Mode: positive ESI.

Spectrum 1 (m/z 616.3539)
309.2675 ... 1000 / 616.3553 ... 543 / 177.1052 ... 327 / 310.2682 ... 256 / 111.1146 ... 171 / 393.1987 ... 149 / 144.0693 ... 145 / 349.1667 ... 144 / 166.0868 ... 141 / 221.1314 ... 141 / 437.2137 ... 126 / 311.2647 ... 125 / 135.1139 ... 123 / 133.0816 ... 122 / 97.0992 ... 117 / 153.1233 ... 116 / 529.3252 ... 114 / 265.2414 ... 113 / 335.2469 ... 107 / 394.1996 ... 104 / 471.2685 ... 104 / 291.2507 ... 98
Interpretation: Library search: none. No formula scored well. Small ions: 111.1146 C8H15+, 97.0992 C7H13+. Elutes at 683 s.

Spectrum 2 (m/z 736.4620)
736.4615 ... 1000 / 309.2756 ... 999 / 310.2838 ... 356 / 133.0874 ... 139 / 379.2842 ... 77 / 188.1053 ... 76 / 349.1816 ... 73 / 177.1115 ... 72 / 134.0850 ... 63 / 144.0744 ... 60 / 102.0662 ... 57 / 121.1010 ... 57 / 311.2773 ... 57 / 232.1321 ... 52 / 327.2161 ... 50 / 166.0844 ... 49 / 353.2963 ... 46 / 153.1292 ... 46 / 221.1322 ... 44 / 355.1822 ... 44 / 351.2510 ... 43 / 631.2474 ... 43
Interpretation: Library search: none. No formula scored well. Small ions: 144.0744 C5H10N3O2+, 121.1010 C9H13+. Elutes at 695 s.

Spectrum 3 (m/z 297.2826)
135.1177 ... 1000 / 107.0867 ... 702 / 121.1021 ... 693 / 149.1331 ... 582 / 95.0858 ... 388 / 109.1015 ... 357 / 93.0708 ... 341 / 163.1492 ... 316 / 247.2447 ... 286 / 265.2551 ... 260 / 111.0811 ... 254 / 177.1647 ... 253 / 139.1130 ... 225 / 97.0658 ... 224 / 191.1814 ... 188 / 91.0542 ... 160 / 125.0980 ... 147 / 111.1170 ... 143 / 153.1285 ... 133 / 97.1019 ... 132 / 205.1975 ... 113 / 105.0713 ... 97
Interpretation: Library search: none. No formula scored well. Precursor loses CH4O to 265.2551. Small ions: 153.1285 C10H17O+, 139.1130 C9H15O+, 97.1019 C7H13+, 95.0858 C7H11+, 93.0708 C7H9+, 91.0542 C7H7+. Often a marker: 91.0542 (benzyl or tropylium); isomers are possible. Elutes at 714 s.

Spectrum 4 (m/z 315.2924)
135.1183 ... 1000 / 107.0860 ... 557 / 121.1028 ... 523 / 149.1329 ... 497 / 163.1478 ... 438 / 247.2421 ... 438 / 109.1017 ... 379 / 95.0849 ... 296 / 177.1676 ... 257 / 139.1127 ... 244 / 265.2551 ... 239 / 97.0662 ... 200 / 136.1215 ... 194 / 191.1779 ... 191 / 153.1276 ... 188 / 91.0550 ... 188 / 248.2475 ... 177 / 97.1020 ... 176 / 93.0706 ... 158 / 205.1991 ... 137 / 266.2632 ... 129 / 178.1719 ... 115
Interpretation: Tentative composition C19H39O3+. Another ion of the same compound would help confirm this. Confidence 0.60. Elutes at 715 s.
Peak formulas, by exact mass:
  247.2421 = C18H31+ (loss of CH8O3)
  163.1478 = C12H19+ (loss of C7H20O3)
  153.1276 = C10H17O+ (loss of C9H22O2)
  149.1329 = C11H17+ (loss of C8H22O3)
  139.1127 = C9H15O+ (loss of C10H24O2)
  109.1017 = C8H13+
  107.0860 = C8H11+
  97.1020 = C7H13+
  95.0849 = C7H11+
  93.0706 = C7H9+
  91.0550 = C7H7+

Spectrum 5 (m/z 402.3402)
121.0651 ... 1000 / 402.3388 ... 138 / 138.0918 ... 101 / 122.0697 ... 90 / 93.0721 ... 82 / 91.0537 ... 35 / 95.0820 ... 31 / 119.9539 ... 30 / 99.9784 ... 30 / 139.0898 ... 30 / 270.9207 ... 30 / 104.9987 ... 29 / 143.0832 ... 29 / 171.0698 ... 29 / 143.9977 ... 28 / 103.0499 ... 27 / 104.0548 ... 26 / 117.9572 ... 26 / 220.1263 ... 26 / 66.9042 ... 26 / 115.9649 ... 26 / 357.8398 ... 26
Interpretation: Likely formula C26H43NO2 ([M+H]+, ion C26H44NO2+). A better scan would help confirm this. Confidence 0.72. Elutes at 727 s.
Peak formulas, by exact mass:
  402.3388 = precursor
  138.0918 = C8H12NO+
  121.0651 = C8H9O+

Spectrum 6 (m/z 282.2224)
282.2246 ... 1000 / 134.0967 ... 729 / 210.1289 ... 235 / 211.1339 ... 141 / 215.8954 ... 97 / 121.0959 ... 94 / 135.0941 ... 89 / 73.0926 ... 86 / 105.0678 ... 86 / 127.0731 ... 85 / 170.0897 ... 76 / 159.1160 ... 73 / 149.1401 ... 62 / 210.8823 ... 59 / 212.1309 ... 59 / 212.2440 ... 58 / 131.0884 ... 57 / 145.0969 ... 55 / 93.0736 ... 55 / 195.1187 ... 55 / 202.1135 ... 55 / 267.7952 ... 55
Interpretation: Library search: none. Candidate ion formulas, none certain: C20H28N+, score 0.59. Top candidate: [M+H]+ of C20H27N. If C20H28N+: assigned ions: 210.1289 C15H16N+, 159.1160 C12H15+, 134.0967 C9H12N+, 105.0678 C8H9+. Elutes at 732 s.

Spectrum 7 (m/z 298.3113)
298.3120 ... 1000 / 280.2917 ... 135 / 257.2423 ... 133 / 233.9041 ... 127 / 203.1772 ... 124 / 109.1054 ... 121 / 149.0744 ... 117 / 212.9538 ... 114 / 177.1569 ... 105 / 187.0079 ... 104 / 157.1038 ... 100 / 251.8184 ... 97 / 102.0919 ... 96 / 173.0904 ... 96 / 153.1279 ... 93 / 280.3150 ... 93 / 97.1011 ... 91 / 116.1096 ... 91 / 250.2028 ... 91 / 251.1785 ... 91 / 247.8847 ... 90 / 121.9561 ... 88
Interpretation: Tentative composition C19H40NO+. A better scan would help confirm this. Much of the strong signal is not assigned to this ion. Elutes at 771 s.

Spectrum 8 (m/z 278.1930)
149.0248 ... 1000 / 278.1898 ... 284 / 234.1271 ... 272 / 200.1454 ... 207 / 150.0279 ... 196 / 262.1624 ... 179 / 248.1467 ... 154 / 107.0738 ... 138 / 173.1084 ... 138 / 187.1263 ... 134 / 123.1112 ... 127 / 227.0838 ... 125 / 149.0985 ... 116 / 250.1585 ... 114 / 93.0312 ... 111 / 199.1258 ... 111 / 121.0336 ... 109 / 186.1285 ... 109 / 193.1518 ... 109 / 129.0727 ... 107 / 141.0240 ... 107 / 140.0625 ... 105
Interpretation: Tentative composition C20H24N+. A better scan would help confirm this. Elutes at 803 s.

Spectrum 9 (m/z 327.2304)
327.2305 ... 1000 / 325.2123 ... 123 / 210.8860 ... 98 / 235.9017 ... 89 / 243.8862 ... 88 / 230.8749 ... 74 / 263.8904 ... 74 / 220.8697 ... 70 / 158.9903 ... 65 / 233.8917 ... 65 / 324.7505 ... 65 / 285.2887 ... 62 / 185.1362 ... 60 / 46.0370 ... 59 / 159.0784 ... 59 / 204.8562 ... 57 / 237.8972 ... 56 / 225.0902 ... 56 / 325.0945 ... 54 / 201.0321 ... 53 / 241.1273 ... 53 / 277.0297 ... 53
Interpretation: Tentative composition C20H32NaO2+. Another ion of the same compound would help confirm this. Elutes at 830 s.

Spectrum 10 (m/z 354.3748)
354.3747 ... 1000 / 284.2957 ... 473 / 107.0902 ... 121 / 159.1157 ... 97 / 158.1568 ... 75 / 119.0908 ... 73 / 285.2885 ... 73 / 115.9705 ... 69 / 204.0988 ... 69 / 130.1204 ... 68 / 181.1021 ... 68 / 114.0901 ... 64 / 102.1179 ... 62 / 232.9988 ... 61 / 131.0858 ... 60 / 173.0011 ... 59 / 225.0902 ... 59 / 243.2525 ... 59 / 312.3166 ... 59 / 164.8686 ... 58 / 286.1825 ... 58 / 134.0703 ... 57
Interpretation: Composition C23H48NO+; not identified further. A better scan would help confirm this. Elutes at 830 s.

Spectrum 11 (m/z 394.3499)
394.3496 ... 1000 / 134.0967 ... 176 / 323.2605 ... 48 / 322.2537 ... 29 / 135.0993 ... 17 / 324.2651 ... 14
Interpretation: [M+H]+ of C28H43N, probably DODPA, CC(C)(C)CC(C)(C)c1ccc(Nc2ccc(C(C)(C)CC(C)(C)C)cc2)cc1. Class: Benzene and substituted derivatives. Confidence 0.71. Elutes at 846 s.
Peak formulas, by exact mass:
  394.3496 = precursor
  322.2537 = C23H32N+ (loss of C5H12)
  134.0967 = C9H12N+
Candidates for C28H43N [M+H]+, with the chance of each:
  0.71 DODPA, CC(C)(C)CC(C)(C)c1ccc(Nc2ccc(C(C)(C)CC(C)(C)C)cc2)cc1
  0.12 CCCCCC(C)(C)c1ccc(Nc2ccc(C(C)(C)CCCCC)cc2)cc1
  0.04 CCC(C)(C)C(C)(C)c1ccc(Nc2ccc(C(C)(C)C(C)(C)CC)cc2)cc1
  0.13 not listed

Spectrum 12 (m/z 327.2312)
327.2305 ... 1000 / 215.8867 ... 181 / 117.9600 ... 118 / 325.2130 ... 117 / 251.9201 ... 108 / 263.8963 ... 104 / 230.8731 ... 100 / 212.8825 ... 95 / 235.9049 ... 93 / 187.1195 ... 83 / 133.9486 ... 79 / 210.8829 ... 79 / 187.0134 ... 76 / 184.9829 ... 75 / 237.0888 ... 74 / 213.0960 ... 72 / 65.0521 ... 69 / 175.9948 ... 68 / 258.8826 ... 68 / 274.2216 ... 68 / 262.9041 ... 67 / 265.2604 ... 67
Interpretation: Tentative composition C22H31O2+. A better scan would help confirm this. Elutes at 862 s.

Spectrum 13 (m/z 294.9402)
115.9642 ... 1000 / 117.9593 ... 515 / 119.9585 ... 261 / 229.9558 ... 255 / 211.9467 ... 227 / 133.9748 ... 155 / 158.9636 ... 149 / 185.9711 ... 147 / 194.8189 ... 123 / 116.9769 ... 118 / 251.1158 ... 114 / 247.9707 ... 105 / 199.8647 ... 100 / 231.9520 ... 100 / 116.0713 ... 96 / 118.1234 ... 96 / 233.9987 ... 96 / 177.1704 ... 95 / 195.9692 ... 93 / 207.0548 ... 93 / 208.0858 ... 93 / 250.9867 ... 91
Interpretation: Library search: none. No formula scored well. Elutes at 905 s.

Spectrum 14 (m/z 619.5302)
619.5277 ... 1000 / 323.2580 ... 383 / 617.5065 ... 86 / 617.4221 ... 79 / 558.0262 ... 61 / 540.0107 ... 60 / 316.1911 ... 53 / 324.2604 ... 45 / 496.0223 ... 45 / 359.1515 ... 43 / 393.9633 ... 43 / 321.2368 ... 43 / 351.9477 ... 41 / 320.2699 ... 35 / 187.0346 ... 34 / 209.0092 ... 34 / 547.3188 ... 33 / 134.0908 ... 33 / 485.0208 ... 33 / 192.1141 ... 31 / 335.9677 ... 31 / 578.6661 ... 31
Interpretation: Tentative composition C39H71O5+. Elutes at 946 s.

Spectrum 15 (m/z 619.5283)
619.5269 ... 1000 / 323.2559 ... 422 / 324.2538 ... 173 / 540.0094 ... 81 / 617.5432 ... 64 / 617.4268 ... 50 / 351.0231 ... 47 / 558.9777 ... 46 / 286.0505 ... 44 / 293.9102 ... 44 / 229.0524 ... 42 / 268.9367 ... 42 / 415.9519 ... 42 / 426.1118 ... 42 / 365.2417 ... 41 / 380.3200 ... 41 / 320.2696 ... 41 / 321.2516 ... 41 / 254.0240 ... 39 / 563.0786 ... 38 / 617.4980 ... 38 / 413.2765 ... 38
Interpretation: Tentative composition C37H72NaO5+. Another ion of the same compound would help confirm this. Elutes at 947 s.

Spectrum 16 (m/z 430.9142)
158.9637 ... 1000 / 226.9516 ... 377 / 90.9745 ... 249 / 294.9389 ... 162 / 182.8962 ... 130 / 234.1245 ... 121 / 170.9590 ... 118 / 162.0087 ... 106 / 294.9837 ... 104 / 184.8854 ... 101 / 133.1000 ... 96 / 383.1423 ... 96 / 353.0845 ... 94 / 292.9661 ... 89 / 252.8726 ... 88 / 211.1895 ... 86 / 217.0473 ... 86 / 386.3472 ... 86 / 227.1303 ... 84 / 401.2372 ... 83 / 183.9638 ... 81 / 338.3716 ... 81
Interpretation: Reads as inorganic or metal-containing ion. A better scan would help confirm this. Confidence 0.76. Elutes at 970 s.

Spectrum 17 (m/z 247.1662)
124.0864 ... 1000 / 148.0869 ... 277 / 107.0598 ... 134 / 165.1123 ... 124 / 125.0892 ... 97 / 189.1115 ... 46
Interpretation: Tentative composition C12H19N6+. Confidence 0.74. Elutes at 973 s.
Peak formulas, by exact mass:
  189.1115 = C10H13N4+ (loss of C2H6N2)
  165.1123 = C8H13N4+ (loss of C4H6N2)
  148.0869 = C8H10N3+ (loss of C4H9N3)
  124.0864 = C6H10N3+ (loss of C6H9N3)
  107.0598 = C6H7N2+ (loss of C6H12N4)

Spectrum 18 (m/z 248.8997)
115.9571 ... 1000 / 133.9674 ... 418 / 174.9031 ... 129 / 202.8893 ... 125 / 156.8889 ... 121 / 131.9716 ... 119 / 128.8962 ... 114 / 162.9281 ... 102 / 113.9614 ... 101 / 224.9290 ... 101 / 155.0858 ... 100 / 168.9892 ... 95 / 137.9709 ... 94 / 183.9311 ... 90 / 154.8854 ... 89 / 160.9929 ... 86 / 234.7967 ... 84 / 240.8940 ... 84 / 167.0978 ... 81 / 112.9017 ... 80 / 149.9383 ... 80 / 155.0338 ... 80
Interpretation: Reads as inorganic or metal-containing ion. A better scan would help confirm this. Confidence 0.78. Elutes at 1005 s.

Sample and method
Organisms in the study include: Homo sapiens, Rattus norvegicus
MS platform: maXis
Preparation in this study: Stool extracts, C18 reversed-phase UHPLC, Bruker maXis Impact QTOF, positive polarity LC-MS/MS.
Material: stool
Method: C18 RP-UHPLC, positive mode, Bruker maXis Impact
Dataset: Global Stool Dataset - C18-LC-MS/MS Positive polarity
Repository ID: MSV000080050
